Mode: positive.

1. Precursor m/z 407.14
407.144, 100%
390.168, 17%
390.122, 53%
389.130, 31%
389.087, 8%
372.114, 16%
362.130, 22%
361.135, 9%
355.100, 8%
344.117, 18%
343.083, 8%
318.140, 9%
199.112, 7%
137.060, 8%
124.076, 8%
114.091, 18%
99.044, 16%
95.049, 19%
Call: Formula: undetermined. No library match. Elutes at 139 s.

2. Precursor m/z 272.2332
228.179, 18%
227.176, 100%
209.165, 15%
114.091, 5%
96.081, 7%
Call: By mass alone: 96.081 C6H10N+. Formula: undetermined. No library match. Elutes at 133 s.

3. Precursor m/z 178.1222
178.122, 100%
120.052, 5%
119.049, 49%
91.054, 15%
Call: By mass alone: 91.054 C7H7+. Formula: undetermined. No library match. Elutes at 137 s.

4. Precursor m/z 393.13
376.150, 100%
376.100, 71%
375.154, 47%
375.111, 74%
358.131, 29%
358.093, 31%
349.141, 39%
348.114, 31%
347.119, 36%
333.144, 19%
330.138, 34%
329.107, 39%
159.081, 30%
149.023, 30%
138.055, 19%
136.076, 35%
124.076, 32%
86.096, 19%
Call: By mass alone: 86.096 C5H12N+. Formula: undetermined. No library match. Elutes at 132 s.

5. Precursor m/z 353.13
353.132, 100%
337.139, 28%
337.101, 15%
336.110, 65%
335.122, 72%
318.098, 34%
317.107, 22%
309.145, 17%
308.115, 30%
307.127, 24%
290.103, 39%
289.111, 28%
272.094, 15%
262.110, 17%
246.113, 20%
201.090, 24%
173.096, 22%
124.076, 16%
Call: Formula: undetermined. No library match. Elutes at 136 s.

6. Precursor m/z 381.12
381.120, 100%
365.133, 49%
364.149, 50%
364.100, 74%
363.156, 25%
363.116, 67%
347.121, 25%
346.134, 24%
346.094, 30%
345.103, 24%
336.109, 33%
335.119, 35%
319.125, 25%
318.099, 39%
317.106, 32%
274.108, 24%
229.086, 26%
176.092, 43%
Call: Formula: undetermined. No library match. Elutes at 136 s.

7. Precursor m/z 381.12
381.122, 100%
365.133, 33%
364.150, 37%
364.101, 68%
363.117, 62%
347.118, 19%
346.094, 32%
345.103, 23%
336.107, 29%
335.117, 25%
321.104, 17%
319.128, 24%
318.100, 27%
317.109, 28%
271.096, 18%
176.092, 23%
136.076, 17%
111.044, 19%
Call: Formula: undetermined. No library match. Elutes at 130 s.

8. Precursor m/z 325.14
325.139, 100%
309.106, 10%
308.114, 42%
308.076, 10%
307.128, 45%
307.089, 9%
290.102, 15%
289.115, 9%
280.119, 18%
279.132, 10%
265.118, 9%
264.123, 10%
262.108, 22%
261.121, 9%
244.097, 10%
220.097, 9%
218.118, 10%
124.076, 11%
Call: Formula: undetermined. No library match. Elutes at 137 s.

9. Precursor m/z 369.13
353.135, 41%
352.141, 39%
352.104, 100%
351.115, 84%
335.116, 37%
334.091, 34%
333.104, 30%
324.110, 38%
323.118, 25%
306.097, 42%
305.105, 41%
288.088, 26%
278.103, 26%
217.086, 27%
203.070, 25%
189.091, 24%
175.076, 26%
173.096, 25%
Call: Formula: undetermined. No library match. Elutes at 131 s.

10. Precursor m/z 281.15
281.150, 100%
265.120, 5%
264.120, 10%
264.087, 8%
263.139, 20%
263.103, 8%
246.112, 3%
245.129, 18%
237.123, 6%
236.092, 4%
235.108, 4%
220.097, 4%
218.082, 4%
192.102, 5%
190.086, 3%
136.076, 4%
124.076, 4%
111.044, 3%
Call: Formula: undetermined. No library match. Elutes at 131 s.

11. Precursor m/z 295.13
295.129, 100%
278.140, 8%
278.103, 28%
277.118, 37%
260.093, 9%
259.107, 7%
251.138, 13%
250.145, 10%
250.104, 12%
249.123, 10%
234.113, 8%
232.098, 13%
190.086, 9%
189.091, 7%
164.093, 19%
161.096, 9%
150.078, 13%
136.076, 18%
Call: Likely calcium adduct ion: CaC11H24N2O3Na+. Estimated probability 0.54. Elutes at 134 s.

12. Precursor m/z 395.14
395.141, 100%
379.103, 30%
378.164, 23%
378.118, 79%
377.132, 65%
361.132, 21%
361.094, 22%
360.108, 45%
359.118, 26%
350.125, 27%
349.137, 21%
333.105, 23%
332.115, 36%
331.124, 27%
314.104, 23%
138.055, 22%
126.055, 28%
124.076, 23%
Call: Likely calcium adduct ion: CaC13H29N3O6S+. This scan alone may not settle the call. Estimated probability 0.68. Elutes at 138 s.

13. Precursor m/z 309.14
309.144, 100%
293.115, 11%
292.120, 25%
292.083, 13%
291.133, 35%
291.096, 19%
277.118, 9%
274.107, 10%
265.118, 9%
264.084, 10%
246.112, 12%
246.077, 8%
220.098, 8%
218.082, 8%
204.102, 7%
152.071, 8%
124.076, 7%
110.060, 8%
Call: Likely calcium adduct ion: CaC12H29O4S+. Estimated probability 0.65. Elutes at 133 s.

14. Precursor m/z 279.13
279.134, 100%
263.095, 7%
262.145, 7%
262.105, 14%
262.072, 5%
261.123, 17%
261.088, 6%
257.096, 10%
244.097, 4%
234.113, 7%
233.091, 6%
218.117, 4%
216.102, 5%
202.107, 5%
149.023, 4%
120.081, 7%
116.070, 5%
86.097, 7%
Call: By mass alone: 116.070 C5H10NO2+, 86.097 C5H12N+. Formula: undetermined. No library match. Elutes at 139 s.

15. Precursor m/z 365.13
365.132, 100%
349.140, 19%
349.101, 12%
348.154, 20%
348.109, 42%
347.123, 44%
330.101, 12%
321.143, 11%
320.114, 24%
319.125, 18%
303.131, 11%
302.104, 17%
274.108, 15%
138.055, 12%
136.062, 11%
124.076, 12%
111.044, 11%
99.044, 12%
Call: Formula: undetermined. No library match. Elutes at 135 s.

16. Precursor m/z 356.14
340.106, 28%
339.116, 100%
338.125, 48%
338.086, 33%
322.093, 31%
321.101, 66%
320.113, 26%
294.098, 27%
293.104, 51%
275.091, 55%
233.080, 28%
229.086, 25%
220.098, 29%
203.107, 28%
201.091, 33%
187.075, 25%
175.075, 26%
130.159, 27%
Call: By mass alone: 130.159 C8H20N+. Formula: undetermined. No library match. Elutes at 134 s.

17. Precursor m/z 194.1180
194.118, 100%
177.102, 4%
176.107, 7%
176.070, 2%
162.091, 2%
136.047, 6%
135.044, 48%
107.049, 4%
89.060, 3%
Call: By mass alone: 89.060 C4H9O2+. Formula: undetermined. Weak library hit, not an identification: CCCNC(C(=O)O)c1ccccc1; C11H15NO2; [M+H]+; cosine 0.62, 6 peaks. Elutes at 138 s.

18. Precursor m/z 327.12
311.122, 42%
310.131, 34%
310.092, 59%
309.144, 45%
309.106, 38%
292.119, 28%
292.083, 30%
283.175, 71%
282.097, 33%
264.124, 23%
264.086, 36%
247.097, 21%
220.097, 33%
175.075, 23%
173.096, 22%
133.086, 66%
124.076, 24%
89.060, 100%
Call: By mass alone: 89.060 C4H9O2+. Formula: undetermined. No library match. Elutes at 130 s.

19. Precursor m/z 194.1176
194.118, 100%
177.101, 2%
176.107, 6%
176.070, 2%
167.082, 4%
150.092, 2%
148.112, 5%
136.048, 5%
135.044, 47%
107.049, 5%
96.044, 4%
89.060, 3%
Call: By mass alone: 148.112 C10H14N+, 89.060 C4H9O2+. Formula: undetermined. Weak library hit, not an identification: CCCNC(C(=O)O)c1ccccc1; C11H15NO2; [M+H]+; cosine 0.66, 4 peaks. Elutes at 132 s.

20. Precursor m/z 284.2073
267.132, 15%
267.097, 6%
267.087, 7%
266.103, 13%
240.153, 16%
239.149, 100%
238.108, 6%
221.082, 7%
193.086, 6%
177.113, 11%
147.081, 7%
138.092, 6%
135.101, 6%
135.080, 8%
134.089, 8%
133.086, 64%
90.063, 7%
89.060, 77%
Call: By mass alone: 135.101 C6H15O3+. Formula: undetermined. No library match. Elutes at 136 s.

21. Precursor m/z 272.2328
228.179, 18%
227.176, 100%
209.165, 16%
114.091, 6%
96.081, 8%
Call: By mass alone: 96.081 C6H10N+. Formula: undetermined. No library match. Elutes at 139 s.

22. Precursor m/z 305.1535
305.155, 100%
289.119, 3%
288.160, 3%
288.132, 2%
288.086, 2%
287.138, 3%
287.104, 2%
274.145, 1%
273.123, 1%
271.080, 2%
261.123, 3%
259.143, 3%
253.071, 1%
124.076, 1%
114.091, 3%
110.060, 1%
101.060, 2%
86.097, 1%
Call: By mass alone: 86.097 C5H12N+. Formula: undetermined. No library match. Elutes at 137 s.

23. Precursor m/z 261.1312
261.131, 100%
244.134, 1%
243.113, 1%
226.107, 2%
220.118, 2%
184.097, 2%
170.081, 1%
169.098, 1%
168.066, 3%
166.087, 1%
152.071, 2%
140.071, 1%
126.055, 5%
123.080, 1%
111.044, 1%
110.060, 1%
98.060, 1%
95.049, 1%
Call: Formula: undetermined. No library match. Elutes at 133 s.

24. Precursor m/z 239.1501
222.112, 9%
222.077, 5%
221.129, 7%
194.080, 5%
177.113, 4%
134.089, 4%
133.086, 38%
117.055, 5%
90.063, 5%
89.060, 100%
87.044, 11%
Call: By mass alone: 89.060 C4H9O2+. Formula: undetermined. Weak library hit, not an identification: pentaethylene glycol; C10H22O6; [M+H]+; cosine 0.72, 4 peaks. Elutes at 133 s.

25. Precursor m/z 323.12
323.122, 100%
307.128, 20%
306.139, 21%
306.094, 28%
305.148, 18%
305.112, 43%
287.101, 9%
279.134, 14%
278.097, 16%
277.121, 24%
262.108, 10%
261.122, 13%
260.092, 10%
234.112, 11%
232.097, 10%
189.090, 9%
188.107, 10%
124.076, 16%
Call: Formula: undetermined. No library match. Elutes at 131 s.

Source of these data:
Source given for the study: environmental samples
Mass spectrometer: Q Exactive
Preparation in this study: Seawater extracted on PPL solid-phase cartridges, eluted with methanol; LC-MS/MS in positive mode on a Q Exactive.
This injection: material: seawater dissolved organic matter; extract: PPL solid-phase extraction; method: positive mode
Dataset: Marine DOM Hawaii K-Bay Survey
